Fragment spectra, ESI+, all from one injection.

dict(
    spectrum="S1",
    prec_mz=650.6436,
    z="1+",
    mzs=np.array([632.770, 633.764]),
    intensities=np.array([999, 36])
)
Best ion formula, uncertain: C42H84NO3+. Some main peaks are unassigned, so the spectrum may be mixed. Retention time: 65.8 min.

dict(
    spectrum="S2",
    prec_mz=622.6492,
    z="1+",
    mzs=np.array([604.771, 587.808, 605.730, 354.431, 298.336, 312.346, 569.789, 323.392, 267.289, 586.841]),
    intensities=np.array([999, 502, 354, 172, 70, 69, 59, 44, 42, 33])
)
Ion formula C41H84NO2+; adduct and structure open. This scan alone may not settle the call. Retention time: 66.6 min.

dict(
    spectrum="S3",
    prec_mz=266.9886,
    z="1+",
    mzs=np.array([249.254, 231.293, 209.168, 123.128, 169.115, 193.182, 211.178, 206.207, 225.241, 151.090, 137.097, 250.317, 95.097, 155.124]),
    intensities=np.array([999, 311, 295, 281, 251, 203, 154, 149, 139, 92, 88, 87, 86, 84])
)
Reads as inorganic or metal-containing ion. This scan alone may not settle the call. Retention time: 64.9 min.

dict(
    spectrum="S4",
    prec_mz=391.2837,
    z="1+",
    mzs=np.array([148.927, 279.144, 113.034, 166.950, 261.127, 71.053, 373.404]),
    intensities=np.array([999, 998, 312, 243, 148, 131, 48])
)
Best ion formula, uncertain: C24H39O4+. This scan alone may not settle the call. Some main peaks are unassigned, so the spectrum may be mixed. Retention time: 66.8 min.

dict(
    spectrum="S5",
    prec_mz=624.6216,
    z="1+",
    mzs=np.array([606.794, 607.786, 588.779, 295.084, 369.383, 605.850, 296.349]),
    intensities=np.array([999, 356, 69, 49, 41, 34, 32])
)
Reads as inorganic or metal-containing ion. Retention time: 64.3 min.

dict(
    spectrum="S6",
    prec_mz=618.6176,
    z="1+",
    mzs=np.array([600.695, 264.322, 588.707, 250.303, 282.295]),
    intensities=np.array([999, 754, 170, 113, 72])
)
Ion formula C41H80NO2+; adduct and structure open. This scan alone may not settle the call. Some main peaks are unassigned, so the spectrum may be mixed. Retention time: 65.1 min.

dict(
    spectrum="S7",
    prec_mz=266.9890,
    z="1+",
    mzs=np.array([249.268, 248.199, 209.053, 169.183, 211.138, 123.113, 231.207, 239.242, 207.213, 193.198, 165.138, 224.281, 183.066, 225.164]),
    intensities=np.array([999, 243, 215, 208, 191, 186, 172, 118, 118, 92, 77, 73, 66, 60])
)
Reads as inorganic or metal-containing ion. This scan alone may not settle the call. Retention time: 66.2 min.

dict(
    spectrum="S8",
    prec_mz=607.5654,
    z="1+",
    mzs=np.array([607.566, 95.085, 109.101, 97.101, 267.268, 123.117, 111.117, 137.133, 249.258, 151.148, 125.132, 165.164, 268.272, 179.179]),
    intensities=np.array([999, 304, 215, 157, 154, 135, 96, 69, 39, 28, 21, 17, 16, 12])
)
Ion formula C39H75O4+; adduct and structure open. Class: Glycerolipids. Retention time: 65.5 min.
Fragment ions: 95.085: C7H11+ | 97.101: C7H13+ | 109.101: C8H13+ | 111.117: C8H15+ | 123.117: C9H15+ | 125.132: C9H17+ | 137.133: C10H17+ | 151.148: C11H19+ | 165.164: C12H21+ | 179.179: C13H23+ | 249.258: C18H33+ | 267.268: C18H35O+ | 607.566: C39H75O4+ precursor

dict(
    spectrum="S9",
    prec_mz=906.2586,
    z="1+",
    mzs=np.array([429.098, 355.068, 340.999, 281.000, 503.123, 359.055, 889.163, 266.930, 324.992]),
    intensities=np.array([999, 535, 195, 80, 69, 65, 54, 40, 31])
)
Reads as siloxane background ion. Retention time: 66.6 min.

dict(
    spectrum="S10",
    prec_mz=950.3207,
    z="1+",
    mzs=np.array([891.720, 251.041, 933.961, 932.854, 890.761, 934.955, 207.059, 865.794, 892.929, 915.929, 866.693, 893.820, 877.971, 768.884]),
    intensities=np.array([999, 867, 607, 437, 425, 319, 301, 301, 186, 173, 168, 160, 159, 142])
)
Reads as siloxane background ion. This scan alone may not settle the call. Retention time: 66.6 min.

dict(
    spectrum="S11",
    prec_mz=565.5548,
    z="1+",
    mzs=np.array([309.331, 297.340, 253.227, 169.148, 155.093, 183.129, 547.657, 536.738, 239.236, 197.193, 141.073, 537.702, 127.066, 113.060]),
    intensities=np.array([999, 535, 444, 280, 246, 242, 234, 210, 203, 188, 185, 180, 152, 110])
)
Small ions: 155.093 C6H11N4O+, 113.060 C6H9O2+. Formula: undetermined. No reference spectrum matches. Retention time: 65.6 min.

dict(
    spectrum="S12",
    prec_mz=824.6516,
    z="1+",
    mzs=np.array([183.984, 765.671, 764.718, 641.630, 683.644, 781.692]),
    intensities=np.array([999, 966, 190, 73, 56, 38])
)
Best ion formula, uncertain: C48H91NO7P+. This scan alone may not settle the call. Some main peaks are unassigned, so the spectrum may be mixed. Retention time: 66.9 min.

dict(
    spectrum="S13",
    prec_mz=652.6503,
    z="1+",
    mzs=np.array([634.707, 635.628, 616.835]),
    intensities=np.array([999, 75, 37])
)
Best ion formula, uncertain: C42H84NO3+. The selected precursor is its M+2 isotope peak. Retention time: 65.9 min.

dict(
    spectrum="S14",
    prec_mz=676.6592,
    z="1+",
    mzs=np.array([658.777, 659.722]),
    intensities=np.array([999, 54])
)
Ion formula C44H86NO3+; adduct and structure open. This scan alone may not settle the call. Some main peaks are unassigned, so the spectrum may be mixed. Retention time: 65.8 min.

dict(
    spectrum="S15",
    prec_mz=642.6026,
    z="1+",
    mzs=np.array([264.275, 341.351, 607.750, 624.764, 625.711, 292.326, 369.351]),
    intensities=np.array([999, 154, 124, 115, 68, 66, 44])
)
Best ion formula, uncertain: C39H80NO5+. This scan alone may not settle the call. Some main peaks are unassigned, so the spectrum may be mixed. Retention time: 65.5 min.

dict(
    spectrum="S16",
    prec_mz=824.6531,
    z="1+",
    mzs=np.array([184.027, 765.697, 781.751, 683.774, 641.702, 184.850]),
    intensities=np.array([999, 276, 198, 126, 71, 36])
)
Best ion formula, uncertain: C48H91NO7P+. Retention time: 65.9 min.

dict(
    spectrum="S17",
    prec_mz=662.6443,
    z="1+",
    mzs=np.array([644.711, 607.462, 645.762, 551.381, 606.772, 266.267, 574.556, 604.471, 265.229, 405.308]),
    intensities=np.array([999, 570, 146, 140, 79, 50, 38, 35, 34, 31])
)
Ion formula C43H84NO3+; adduct and structure open. This scan alone may not settle the call. Some main peaks are unassigned, so the spectrum may be mixed. Retention time: 65.1 min.

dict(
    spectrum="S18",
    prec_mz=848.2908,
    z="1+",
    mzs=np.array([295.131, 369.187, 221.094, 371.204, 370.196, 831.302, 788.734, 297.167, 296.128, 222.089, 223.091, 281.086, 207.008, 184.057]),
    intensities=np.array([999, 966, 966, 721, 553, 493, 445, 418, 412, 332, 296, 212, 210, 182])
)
Reads as siloxane background ion. This scan alone may not settle the call. Retention time: 66.7 min.

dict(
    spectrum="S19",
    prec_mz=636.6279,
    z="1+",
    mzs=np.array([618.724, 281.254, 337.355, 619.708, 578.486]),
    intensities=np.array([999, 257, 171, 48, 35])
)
Ion formula C41H82NO3+; adduct and structure open. This scan alone may not settle the call. Some main peaks are unassigned, so the spectrum may be mixed. Retention time: 65.1 min.

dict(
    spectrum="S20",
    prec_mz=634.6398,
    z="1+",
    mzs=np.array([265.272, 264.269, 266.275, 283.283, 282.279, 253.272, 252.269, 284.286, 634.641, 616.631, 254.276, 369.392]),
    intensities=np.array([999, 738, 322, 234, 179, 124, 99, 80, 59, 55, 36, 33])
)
Best ion formula, uncertain: C42H82NO2+. The selected precursor is its M+2 isotope peak. Retention time: 65.9 min.

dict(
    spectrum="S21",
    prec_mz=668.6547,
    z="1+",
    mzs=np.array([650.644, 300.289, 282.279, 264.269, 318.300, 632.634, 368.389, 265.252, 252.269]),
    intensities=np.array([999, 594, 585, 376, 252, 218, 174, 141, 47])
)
Probably Cer 42:0;O3, C42H85NO4, as [M+H]+. Retention time: 64.9 min.
Fragment ions: 252.269: C17H34N+ | 264.269: C18H34N+ | 265.252: C18H33O+ | 282.279: C18H36NO+ | 300.289: C18H38NO2+ | 318.300: C18H40NO3+ | 368.389: C24H50NO+ | 632.634: C42H82NO2+ (2 H2O lost) | 650.644: C42H84NO3+ (H2O lost)

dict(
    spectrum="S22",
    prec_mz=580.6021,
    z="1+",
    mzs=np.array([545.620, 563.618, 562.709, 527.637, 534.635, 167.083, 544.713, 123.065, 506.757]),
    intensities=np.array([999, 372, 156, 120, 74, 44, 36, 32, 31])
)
Ion formula C38H78NO2+; adduct and structure open. This scan alone may not settle the call. Some main peaks are unassigned, so the spectrum may be mixed. Retention time: 65.0 min.

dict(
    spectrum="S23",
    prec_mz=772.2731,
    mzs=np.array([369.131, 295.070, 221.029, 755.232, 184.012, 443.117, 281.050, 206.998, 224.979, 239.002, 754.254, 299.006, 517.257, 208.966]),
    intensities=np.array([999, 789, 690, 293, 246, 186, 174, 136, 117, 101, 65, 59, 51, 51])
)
Reads as siloxane background ion. This scan alone may not settle the call. Retention time: 65.5 min.

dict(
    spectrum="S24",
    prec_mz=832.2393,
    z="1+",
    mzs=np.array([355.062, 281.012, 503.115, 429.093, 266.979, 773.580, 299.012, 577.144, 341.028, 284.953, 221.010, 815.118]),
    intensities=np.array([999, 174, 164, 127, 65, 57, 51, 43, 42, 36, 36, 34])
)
Reads as siloxane background ion. This scan alone may not settle the call. Retention time: 65.3 min.

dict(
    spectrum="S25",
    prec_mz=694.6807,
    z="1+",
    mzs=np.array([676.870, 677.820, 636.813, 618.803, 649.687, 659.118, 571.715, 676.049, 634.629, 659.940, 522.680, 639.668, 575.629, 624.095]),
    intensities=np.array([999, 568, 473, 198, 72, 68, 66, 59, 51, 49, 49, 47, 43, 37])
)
Reads as inorganic or metal-containing ion. Retention time: 65.2 min.

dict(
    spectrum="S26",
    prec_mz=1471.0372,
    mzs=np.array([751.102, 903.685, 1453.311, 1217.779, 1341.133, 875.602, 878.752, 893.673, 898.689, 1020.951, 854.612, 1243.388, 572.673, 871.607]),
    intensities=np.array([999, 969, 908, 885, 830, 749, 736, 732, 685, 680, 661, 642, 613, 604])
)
Best ion formula, uncertain: C81H150NO17P2+. Some main peaks are unassigned, so the spectrum may be mixed. Retention time: 66.4 min.

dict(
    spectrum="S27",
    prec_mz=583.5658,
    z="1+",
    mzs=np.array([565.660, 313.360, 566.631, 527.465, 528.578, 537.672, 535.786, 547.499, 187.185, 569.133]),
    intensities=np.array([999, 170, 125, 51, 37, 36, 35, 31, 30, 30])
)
Ion formula C37H75O4+; adduct and structure open. This scan alone may not settle the call. Some main peaks are unassigned, so the spectrum may be mixed. Retention time: 65.6 min.

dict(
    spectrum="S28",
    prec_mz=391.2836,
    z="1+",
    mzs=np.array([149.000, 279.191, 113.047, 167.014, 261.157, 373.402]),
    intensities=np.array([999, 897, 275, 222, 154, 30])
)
Best ion formula, uncertain: C24H39O4+. This scan alone may not settle the call. Some main peaks are unassigned, so the spectrum may be mixed. Retention time: 64.5 min.

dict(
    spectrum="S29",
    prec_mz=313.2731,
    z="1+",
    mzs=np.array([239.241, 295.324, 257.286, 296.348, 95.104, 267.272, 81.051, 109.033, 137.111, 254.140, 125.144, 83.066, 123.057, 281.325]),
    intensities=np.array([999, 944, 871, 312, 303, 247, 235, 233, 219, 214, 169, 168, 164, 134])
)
Ion formula C19H37O3+; adduct and structure open. This scan alone may not settle the call. Some main peaks are unassigned, so the spectrum may be mixed. Retention time: 65.8 min.

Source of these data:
Organism or sample type: Homo sapiens
Instrument: LTQ Orbitrap Velos
Study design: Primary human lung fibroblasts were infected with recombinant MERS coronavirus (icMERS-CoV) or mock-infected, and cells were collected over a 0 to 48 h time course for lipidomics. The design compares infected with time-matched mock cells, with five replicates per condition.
Treatment: icMERS-CoV infection
Method: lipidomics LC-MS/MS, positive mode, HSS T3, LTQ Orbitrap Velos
Material: primary lung fibroblasts
Time: 24 h
Project: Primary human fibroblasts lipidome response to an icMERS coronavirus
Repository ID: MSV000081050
